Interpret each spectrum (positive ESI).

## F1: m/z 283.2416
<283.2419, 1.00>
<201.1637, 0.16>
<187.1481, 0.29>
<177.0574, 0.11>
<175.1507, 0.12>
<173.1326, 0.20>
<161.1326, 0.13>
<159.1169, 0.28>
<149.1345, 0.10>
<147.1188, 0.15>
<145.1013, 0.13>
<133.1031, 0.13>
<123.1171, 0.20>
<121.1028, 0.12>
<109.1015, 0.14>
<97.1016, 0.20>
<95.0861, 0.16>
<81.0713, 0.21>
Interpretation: Composition C21H31+; not identified further. This scan alone may not settle the call. It comes off at 236 s.

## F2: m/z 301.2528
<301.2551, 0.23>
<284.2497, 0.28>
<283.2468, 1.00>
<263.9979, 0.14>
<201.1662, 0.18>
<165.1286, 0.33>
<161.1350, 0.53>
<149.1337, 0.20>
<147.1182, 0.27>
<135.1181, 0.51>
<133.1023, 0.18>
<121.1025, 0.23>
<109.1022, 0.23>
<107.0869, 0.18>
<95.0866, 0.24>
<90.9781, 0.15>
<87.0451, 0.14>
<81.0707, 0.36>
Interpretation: Best ion formula, uncertain: C21H33O+. It comes off at 237 s.

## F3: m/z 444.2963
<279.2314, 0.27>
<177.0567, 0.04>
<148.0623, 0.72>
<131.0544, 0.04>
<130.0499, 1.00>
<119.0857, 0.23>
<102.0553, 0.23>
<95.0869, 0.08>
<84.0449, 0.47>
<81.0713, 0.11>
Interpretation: [M+H]+ of C23H41NO7; a weak lead is 2-(17-carboxyheptadecanoylamino)pentanedioic acid, O=C(O)CCCCCCCCCCCCCCCCC(=O)NC(CCC(=O)O)C(=O)O or something close to it. Class: Carboxylic acids and derivatives. (p = 0.52). It comes off at 243 s.
Candidates for C23H41NO7 [M+H]+, with the chance of each: 2-(17-carboxyheptadecanoylamino)pentanedioic acid, O=C(O)CCCCCCCCCCCCCCCCC(=O)NC(CCC(=O)O)C(=O)O (0.17) | O=C(O)CCC(NC(=O)CCCCCCCC1OC1CCCCCCCCO)C(=O)O (in silico) (0.05) | CCCCCCC(O)CC1OC1CCCCCCCC(=O)NC(CCC(=O)O)C(=O)O (in silico) (0.04) | other (0.74)

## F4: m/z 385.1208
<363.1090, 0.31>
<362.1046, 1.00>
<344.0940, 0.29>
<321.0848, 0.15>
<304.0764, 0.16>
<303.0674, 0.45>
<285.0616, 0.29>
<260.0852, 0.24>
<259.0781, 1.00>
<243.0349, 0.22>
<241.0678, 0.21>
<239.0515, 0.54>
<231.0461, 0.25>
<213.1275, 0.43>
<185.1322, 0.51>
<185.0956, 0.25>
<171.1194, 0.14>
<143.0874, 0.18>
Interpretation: No formula scored well. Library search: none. It comes off at 243 s.

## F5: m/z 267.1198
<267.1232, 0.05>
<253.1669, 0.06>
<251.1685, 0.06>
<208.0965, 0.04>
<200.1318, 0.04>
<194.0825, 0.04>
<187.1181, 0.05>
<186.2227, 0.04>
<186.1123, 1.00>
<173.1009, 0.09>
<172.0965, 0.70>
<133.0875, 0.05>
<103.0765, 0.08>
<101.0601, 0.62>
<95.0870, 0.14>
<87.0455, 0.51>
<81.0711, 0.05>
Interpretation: Small ions: 101.0601 C5H9O2+. No formula scored well. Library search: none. It comes off at 251 s.

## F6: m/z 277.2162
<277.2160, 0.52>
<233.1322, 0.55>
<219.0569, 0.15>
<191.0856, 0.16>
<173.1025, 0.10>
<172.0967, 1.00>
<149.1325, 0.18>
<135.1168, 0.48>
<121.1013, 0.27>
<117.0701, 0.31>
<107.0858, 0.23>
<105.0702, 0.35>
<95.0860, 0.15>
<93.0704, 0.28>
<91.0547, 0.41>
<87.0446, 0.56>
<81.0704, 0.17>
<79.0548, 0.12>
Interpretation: Composition C18H29O2+; not identified further. (p = 1.00). It comes off at 254 s.

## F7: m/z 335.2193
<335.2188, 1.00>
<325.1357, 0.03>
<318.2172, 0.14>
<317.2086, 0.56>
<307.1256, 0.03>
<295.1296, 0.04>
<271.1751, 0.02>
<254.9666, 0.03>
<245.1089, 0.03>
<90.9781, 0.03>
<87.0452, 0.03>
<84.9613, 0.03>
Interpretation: Mass differences fit H2O to 317.2086. C18H32NaO4+; most likely C18H32O4 as [M+Na]+. No structure assigned. (p = 0.72). It comes off at 255 s.

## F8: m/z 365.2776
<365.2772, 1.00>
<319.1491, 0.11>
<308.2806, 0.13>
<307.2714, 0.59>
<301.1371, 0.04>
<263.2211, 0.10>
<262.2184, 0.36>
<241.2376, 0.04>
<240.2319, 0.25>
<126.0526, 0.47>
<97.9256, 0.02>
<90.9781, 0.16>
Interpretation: Fragments: 240.2319 C15H30NO+, 126.0526 C4H9NNaO2+. Composition C19H38N2NaO3+; not identified further. It comes off at 259 s.

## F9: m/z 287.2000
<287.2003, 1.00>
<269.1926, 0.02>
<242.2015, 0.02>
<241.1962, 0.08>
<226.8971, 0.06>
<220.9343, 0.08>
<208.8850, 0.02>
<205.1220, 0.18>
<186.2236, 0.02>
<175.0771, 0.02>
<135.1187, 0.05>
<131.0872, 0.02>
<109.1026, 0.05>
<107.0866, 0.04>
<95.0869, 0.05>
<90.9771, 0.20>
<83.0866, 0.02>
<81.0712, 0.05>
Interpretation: Mass differences fit CH2O2 to 241.1962. Best ion formula, uncertain: C19H27O2+. This scan alone may not settle the call. It comes off at 259 s.

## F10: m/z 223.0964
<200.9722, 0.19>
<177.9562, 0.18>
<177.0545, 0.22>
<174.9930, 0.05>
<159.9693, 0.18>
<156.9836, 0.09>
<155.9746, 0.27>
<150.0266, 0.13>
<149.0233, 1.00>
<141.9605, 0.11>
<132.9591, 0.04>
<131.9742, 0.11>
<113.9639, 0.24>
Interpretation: Mass differences fit C2H6O to 177.0545. Peaks explained: 177.0545 C10H9O3+, 149.0233 C8H5O3+. Diethyl phthalate, CCOC(=O)c1ccccc1C(=O)OCC; C12H14O4, [M+H]+. No standard was run. Some main peaks are unassigned, so the spectrum may be mixed. It comes off at 266 s.

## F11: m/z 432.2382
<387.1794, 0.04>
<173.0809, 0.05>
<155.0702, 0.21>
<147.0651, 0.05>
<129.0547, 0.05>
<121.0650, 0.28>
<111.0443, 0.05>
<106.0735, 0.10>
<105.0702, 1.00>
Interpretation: Small ions: 129.0547 C6H9O3+, 121.0650 C8H9O+, 105.0702 C8H9+. No formula scored well. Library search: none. It comes off at 269 s.

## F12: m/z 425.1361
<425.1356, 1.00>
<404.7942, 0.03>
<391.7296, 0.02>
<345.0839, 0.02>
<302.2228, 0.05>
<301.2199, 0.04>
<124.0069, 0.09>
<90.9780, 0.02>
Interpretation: Best ion formula, uncertain: C22H26KO6+. This ion alone may not settle the call. It comes off at 270 s.

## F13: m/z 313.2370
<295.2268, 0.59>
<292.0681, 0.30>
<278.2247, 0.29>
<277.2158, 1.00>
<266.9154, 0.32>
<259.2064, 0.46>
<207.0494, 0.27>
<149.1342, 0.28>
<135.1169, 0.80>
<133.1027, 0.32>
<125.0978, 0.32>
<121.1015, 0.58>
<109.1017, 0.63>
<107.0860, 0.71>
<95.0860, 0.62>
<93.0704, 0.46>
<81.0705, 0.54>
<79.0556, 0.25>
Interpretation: Mass differences fit H2O to 295.2268, 2 H2O to 277.2158, 3 H2O to 259.2064. Composition C18H33O4+; not identified further. (p = 1.00). It comes off at 271 s.

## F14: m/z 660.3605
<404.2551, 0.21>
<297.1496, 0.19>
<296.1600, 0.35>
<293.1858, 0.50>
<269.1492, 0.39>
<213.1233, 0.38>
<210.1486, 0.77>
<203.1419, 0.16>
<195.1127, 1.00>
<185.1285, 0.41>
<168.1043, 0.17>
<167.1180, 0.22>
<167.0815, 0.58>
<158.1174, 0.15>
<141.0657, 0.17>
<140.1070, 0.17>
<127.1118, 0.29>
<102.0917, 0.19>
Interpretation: Small ions: 167.1180 C9H15N2O+, 127.1118 C8H15O+, 102.0917 C5H12NO+. No formula scored well. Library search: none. It comes off at 272 s.

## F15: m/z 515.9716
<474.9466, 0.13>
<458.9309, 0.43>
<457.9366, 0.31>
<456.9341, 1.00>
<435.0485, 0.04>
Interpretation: Reads as inorganic or metal-containing ion. (p = 0.65). It comes off at 274 s.

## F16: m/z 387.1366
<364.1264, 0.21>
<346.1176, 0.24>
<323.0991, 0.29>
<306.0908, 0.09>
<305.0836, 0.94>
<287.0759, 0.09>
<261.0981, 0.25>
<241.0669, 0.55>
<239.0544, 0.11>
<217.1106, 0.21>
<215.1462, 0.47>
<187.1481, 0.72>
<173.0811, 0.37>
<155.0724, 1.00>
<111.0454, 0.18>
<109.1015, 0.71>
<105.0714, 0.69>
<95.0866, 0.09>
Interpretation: Small ions: 109.1015 C8H13+. No formula scored well. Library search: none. It comes off at 275 s.

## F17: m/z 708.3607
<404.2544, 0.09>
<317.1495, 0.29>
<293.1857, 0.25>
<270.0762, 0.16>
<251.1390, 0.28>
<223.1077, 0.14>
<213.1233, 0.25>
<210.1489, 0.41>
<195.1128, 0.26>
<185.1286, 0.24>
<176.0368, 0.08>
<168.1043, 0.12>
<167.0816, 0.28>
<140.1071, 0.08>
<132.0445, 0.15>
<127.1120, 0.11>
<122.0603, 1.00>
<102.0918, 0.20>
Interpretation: Fragment formulas: 210.1489 C12H20NO2+, 122.0603 C7H8NO+. Best ion formula, uncertain: C37H50N5O9+. (p = 0.52). It comes off at 278 s.

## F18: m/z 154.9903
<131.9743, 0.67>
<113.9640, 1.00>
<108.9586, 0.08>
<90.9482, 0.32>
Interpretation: Reads as inorganic or metal-containing ion. (p = 0.80). It comes off at 278 s.

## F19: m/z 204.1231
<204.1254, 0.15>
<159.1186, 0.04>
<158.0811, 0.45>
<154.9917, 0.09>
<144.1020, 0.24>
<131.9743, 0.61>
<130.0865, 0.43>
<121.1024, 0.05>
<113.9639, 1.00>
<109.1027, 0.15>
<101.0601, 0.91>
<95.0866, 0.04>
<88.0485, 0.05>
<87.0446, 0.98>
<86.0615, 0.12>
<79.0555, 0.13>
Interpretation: Mass differences fit C2H6O to 158.0811, C2H4O2 to 144.1020. Composition C9H18NO4+; not identified further. Class: Carboxylic acids and derivatives. (p = 0.99). It comes off at 285 s.

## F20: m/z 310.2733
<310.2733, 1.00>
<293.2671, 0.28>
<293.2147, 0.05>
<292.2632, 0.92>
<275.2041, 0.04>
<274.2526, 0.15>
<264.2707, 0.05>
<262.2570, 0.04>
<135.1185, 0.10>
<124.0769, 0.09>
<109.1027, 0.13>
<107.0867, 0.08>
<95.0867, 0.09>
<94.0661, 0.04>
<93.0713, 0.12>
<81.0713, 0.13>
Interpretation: Mass differences fit H2O to 292.2632, 2 H2O to 274.2526. No formula scored well. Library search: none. It comes off at 286 s.

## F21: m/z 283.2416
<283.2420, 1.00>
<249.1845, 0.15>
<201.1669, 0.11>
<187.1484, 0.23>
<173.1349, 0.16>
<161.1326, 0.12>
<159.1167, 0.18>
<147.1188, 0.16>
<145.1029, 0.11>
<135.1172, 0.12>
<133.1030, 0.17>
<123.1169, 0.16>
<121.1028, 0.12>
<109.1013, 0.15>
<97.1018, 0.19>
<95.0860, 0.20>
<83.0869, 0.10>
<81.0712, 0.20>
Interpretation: Composition C21H31+; not identified further. This ion alone may not settle the call. It comes off at 291 s.

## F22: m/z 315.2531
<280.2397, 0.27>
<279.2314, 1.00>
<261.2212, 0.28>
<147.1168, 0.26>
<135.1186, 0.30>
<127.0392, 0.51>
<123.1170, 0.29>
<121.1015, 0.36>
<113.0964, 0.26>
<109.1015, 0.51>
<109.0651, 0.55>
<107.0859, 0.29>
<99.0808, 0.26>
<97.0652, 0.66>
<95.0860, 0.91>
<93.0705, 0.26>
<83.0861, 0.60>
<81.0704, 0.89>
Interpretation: Mass differences fit 3 H2O to 261.2212. Assigned ions: 95.0860 C7H11+, 81.0704 C6H9+. C18H35O4+; most likely C18H34O4 as [M+H]+. No structure assigned. (p = 0.78). It comes off at 295 s.
Candidates for C18H34O4 [M+H]+, with the chance of each: 18-hydroxy-(9,10)-epoxy-octadecanoate, O=C(O)CCCCCCCC1OC1CCCCCCCCO (0.10) | other (0.90)

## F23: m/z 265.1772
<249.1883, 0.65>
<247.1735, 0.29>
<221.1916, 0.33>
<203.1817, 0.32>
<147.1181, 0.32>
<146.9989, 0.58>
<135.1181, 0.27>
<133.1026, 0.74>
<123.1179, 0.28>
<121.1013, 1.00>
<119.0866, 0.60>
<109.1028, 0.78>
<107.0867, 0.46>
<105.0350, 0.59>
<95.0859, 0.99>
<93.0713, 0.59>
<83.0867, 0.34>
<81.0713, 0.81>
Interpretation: Small ions: 95.0859 C7H11+. No formula scored well. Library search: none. It comes off at 297 s.

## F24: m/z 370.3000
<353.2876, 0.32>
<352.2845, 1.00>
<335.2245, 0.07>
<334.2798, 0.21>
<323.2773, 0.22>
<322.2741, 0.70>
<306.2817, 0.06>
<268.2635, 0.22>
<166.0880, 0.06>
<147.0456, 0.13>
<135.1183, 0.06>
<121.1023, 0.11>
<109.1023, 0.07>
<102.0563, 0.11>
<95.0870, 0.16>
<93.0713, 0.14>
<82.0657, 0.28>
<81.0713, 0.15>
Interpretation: Mass differences fit 2 H2O to 334.2798. Small ions: 82.0657 C5H8N+. No formula scored well. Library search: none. It comes off at 300 s.

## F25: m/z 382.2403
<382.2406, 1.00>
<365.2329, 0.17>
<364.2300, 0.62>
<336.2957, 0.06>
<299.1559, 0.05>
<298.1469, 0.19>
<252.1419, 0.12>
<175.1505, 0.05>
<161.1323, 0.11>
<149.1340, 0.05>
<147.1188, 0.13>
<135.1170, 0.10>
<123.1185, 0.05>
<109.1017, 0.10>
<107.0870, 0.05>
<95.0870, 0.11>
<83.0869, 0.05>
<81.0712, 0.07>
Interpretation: Mass differences fit H2O to 364.2300. Best ion formula, uncertain: C21H36NO3S+. It comes off at 306 s.

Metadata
Sample origin: Zea mays
Mass spectrometer: Q-Exactive
Sample metadata: method: Q-Exactive LC-MS/MS
Title: 3D-Maize I
Tags: Maize, Metabolomics, LC-MS/MS
Repository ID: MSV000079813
